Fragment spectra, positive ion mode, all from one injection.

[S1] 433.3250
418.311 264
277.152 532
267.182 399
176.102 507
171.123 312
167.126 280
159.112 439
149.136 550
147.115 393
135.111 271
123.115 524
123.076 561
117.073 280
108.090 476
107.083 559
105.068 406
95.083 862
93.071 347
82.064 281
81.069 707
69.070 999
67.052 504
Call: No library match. Formula: undetermined. Low-mass fragments fit 93.071 C7H9+, 69.070 C5H9+. Eluted at 3.6 min.

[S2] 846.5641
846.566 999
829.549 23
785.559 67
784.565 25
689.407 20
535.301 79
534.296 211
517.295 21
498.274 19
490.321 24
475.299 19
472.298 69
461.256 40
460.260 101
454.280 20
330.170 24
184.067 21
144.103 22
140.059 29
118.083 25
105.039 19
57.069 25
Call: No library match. Formula: undetermined. Low-mass fragments fit 144.103 C7H14NO2+, 57.069 C4H9+. Eluted at 3.7 min.

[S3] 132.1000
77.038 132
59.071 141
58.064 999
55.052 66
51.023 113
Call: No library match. Formula: undetermined. Low-mass fragments fit 58.064 C3H8N+. Eluted at 3.7 min.

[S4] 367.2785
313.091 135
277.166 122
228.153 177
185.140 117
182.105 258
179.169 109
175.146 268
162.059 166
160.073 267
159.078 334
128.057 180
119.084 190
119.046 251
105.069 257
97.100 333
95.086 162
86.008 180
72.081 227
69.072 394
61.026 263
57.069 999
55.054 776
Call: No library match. Formula: undetermined. Low-mass fragments fit 97.100 C7H13+, 95.086 C7H11+, 72.081 C4H10N+, 57.069 C4H9+, 55.054 C4H7+. Eluted at 3.7 min.

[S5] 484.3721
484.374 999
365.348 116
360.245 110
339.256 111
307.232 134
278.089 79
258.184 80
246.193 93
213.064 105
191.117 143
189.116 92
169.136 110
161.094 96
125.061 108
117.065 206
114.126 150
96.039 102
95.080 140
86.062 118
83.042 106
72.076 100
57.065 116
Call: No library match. Formula: undetermined. Low-mass fragments fit 125.061 C7H9O2+. Eluted at 3.7 min.

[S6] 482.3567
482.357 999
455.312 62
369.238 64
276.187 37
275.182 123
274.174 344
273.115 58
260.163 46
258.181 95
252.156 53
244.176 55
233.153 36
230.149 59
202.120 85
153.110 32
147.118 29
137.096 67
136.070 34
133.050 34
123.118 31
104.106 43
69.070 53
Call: Tentative composition C24H53NO6P+. This scan alone may not settle the call. Eluted at 3.7 min.

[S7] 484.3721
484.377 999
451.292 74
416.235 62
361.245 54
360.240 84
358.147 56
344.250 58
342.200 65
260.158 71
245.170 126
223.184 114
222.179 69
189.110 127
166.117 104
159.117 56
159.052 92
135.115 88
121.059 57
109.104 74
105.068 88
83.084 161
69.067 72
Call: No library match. Formula: undetermined. Low-mass fragments fit 159.117 C12H15+, 83.084 C6H11+. Eluted at 3.7 min.

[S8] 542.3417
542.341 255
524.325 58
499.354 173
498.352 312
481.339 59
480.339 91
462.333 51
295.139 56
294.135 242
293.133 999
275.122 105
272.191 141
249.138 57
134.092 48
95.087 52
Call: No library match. Formula: undetermined. Mass differences fit CO2 to 498.352. Low-mass fragments fit 95.087 C7H11+. Eluted at 3.7 min.

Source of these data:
Organism listed for the study: Marine sponges, algae and tunicates
Study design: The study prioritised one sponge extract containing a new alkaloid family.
Run details: extract: n-BuOH partition of EtOH extract; material: marine sponge n-BuOH extract; method: UPLC-QTOF MS/MS, Agilent 6545
Data set: Marine Specimens Lab
